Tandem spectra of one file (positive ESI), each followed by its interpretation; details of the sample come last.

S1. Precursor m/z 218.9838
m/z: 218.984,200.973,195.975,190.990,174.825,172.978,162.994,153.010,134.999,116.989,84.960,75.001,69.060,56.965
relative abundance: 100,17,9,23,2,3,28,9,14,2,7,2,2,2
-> Likely inorganic or metal-containing ion. Confidence 0.80. Eluted at 64 s.

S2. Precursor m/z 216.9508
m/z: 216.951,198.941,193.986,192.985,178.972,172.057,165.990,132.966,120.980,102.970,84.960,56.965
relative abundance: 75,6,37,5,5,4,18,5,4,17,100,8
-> Likely inorganic or metal-containing ion. Confidence 0.80. Eluted at 64 s.

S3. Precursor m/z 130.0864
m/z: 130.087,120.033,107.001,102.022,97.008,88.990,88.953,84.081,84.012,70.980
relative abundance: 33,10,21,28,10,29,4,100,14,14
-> Ion formula C6H12NO2+; adduct and structure open. May be an in-source fragment. Eluted at 67 s.

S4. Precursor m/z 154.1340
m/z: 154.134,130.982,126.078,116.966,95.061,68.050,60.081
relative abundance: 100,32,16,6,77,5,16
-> Likely formula C8H15N3 ([M+H]+, ion C8H16N3+). A better scan would help confirm this. Confidence 0.81. Eluted at 74 s.
Peak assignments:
60.081: C3H10N+
68.050: C4H6N+
95.061: C5H7N2+
154.134: C8H16N3+ (precursor)

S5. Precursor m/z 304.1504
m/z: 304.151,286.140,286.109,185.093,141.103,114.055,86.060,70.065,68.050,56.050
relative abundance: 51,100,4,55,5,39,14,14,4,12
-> [M+H]+ of C12H21N3O6, probably Nicotianamine, NC(CCNC(CCN1CCC1C(=O)O)C(=O)O)C(=O)O. Likely class: Carboxylic acids and derivatives. Confidence 0.72. Eluted at 75 s.
Chance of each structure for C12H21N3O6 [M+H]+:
Nicotianamine, NC(CCNC(CCN1CCC1C(=O)O)C(=O)O)C(=O)O 72%
none of these 28%
Peak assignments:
56.050: C3H6N+
68.050: C4H6N+
70.065: C4H8N+
86.060: C4H8NO+
114.055: C5H8NO2+ from *CN1CCC1C(=O)O
141.103: C7H13N2O+
185.093: C8H13N2O3+
286.140: C12H20N3O5+
304.151: C12H22N3O6+ (precursor)

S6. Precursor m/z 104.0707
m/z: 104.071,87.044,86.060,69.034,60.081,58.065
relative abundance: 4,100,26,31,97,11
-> Tentatively gamma-Aminobutyric acid, NCCCC(=O)O (C4H9NO2, [M+H]+). Confidence 0.58. Eluted at 79 s.
Chance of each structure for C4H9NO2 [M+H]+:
gamma-Aminobutyric acid, NCCCC(=O)O 58%
3-Aminobutanoic acid, CC(N)CC(=O)O 4%
none of these 38%
Peak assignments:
58.065: C3H8N+
60.081: C3H10N+
69.034: C4H5O+
86.060: C4H8NO+
87.044: C4H7O2+
104.071: C4H10NO2+ (precursor)

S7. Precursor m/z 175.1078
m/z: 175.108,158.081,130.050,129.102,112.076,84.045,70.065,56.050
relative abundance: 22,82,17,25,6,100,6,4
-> [M+H]+ of C7H14N2O3, probably Theanine, CCNC(=O)CCC(N)C(=O)O. Likely class: Carboxylic acids and derivatives. Confidence 0.88. Eluted at 89 s.
Chance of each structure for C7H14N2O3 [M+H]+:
Theanine, CCNC(=O)CCC(N)C(=O)O 88%
none of these 12%
Peak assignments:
56.050: C3H6N+
70.065: C4H8N+
84.045: C4H6NO+
112.076: C6H10NO+
129.102: C6H13N2O+
130.050: C5H8NO3+
158.081: C7H12NO3+
175.108: C7H15N2O3+ (precursor)

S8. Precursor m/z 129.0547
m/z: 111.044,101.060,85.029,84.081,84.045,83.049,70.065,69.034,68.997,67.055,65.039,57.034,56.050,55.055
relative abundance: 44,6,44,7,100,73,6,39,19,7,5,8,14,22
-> Ion formula C6H9O3+; adduct and structure open. May be an in-source fragment. Confidence 1.00. Eluted at 89 s.
Peak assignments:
55.055: C4H7+
57.034: C3H5O+
65.039: C5H5+
67.055: C5H7+
68.997: C3HO2+
69.034: C4H5O+
83.049: C5H7O+
85.029: C4H5O2+
101.060: C5H9O2+
111.044: C6H7O2+

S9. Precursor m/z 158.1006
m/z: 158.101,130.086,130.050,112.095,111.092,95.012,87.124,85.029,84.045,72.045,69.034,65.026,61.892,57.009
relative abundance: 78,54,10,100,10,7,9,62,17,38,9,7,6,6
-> Likely formula C7H12N2O2 ([M+H]+, ion C7H13N2O2+). What was isolated is the M+1 isotope of that ion. Confidence 0.86. Eluted at 93 s.

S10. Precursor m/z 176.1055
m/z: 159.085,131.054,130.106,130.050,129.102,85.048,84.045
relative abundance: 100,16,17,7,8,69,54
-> Low-mass fragments fit 84.045 C4H6NO+. No confident formula. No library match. Eluted at 94 s.

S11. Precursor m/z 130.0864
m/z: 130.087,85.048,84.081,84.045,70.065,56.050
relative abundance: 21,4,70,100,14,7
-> Tentatively Pipecolic acid, O=C(O)C1CCCCN1 (C6H11NO2, [M+H]+). Likely class: Carboxylic acids and derivatives. Confidence 0.69. Eluted at 132 s.
Chance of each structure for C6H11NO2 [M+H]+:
Pipecolic acid, O=C(O)C1CCCCN1 69%
none of these 31%
Peak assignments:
56.050: C3H6N+
70.065: C4H8N+
84.045: C4H6NO+
84.081: C5H10N+
130.087: C6H12NO2+ (precursor)

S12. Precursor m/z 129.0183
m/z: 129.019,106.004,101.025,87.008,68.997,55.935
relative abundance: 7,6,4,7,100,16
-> Losses from the precursor: C2H4O2 to 68.997. Candidate ion formulas, none certain: C5H5O4+ (50% of fragment height). If C5H5O4+: main product ions: 87.008 C3H3O3+, 68.997 C3HO2+. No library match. Eluted at 147 s.

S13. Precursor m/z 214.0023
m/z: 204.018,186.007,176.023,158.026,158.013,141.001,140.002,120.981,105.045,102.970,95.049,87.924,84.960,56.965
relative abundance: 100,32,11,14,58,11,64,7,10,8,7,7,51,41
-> Likely calcium adduct ion: CaC6H8NO5+. Confidence 0.79. Eluted at 152 s.

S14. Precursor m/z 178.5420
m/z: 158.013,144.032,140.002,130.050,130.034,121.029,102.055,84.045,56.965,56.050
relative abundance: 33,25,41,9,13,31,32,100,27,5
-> No confident formula. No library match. Eluted at 153 s.

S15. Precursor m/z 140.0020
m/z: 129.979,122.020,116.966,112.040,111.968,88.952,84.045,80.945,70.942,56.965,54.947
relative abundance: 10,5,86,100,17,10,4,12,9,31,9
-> Likely inorganic or metal-containing ion. Confidence 0.80. Eluted at 154 s.

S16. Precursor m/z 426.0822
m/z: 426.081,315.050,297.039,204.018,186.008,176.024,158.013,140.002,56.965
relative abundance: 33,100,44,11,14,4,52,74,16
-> Likely metal adduct ion. Confidence 0.50. Eluted at 155 s.

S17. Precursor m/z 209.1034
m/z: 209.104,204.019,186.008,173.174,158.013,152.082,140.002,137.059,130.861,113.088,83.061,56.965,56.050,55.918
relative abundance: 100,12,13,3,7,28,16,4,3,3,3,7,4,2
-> Likely formula C9H12N4O2 ([M+H]+, ion C9H13N4O2+). Eluted at 156 s.

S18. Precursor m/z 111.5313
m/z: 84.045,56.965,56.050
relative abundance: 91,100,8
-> No confident formula. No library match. Eluted at 157 s.

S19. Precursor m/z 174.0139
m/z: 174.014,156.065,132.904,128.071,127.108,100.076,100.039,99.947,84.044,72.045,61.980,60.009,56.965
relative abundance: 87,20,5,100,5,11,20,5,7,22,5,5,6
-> No confident formula. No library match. Eluted at 159 s.

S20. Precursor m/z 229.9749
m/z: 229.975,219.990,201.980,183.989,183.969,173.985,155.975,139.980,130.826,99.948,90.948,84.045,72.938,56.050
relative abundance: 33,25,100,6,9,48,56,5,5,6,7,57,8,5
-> Likely inorganic or metal-containing ion. Confidence 0.80. Eluted at 160 s.

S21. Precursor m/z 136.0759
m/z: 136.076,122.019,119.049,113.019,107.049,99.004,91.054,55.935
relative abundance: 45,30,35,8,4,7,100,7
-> Ion formula C8H10NO+; adduct and structure open. A better scan would help confirm this. Confidence 0.98. Eluted at 175 s.
Peak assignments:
91.054: C7H7+
107.049: C7H7O+
119.049: C8H7O+
136.076: C8H10NO+ (precursor)

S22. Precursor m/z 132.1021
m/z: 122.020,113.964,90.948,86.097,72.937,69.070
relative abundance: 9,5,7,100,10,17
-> [M+H]+ of C6H13NO2; a weak lead is Isoleucine, CCC(C)C(N)C(=O)O or something close to it. Likely class: Carboxylic acids and derivatives. Confidence 0.60. Eluted at 176 s.
Chance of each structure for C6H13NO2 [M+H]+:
Isoleucine, CCC(C)C(N)C(=O)O 60%
Leucine, CC(C)CC(N)C(=O)O 6%
none of these 34%
Peak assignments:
69.070: C5H9+
86.097: C5H12N+

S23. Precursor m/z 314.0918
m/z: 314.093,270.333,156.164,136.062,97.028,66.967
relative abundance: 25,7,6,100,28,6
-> [M+H]+ of C11H15N5O4S; a weak lead is Nc1ncnc2c1ncn2C1OC(COCS)C(O)C1O or something close to it. Confidence 0.51. Eluted at 225 s.
Chance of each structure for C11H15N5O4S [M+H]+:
Nc1ncnc2c1ncn2C1OC(COCS)C(O)C1O 40%
5'-Deoxy-5'-(methylsulfinyl)adenosine, C[S+]([O-])CC1OC(n2cnc3c(N)ncnc32)C(O)C1O 10%
CSOCC1OC(n2cnc3c(N)ncnc32)C(O)C1O 9%
Nc1ncnc2c1ncn2C1OC(CO)C(O)C1OCS 3%
COC1C(COS)OC(n2cnc3c(N)ncnc32)C1O 3%
none of these 35%
Peak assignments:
97.028: C5H5O2+
136.062: C5H6N5+
314.093: C11H16N5O4S+ (precursor)

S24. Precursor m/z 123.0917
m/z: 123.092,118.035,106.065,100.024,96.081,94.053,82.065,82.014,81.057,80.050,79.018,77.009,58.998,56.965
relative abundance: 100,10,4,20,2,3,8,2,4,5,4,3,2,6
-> Best ion formula, uncertain: C7H11N2+. This spectrum alone may not be enough to confirm it. Eluted at 274 s.

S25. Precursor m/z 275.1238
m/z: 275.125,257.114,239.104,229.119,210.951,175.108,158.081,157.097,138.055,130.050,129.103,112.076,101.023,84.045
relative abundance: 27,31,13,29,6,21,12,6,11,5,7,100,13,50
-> [M+H]+ of C11H18N2O6, probably CCNC(=O)CCC(NC(=O)CCC(=O)O)C(=O)O. Likely class: Carboxylic acids and derivatives. Confidence 0.77. Eluted at 295 s.
Chance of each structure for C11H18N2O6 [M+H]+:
CCNC(=O)CCC(NC(=O)CCC(=O)O)C(=O)O 77%
none of these 23%
Peak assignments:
84.045: C4H6NO+
101.023: C4H5O3+ from *C(=O)CCC(=O)O
112.076: C6H10NO+
129.103: C6H13N2O+
130.050: C5H8NO3+
138.055: C7H8NO2+
157.097: C7H13N2O2+
158.081: C7H12NO3+ from *C(CCC(=O)NCC)C(=O)O
175.108: C7H15N2O3+ from *NC(CCC(=O)NCC)C(=O)O
229.119: C10H17N2O4+
239.104: C11H15N2O4+
257.114: C11H17N2O5+
275.125: C11H19N2O6+ (precursor)

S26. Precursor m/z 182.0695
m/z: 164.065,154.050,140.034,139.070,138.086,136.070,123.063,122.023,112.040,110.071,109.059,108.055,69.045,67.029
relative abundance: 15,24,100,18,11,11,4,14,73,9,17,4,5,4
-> Low-mass fragments fit 154.050 C7H8NO3+, 140.034 C6H6NO3+, 122.023 C6H4NO2+, 112.040 C5H6NO2+. No confident formula. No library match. Eluted at 314 s.

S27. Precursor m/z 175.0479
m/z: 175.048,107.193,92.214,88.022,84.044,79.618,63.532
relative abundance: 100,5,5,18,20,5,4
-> Ion formula C7H8N2NaO2+; adduct and structure open. This ion alone may not settle the call. Eluted at 315 s.

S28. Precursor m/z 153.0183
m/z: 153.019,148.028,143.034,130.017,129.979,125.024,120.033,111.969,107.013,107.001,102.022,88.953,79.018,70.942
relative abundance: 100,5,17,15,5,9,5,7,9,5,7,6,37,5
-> Gallic acid, O=C(O)c1cc(O)c(O)c(O)c1 or a close isomer (C7H6O5, [M+H-H2O]+). Eluted at 341 s.

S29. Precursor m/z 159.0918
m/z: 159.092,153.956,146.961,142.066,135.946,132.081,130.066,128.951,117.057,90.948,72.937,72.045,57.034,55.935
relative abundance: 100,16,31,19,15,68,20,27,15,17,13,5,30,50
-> Best ion formula, uncertain: C10H11N2+. Eluted at 347 s.

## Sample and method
Organism or sample type: Camellia sinensis
MS platform: Thermo Q-Exactive Focus
Study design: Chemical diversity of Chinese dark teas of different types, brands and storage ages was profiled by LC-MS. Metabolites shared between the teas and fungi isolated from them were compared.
Factory: Anhui Huangshan Juhuite Tea Co. Ltd
Time: 1 years storage
Treatment: Keemum an tea
Material: dark tea leaves
Data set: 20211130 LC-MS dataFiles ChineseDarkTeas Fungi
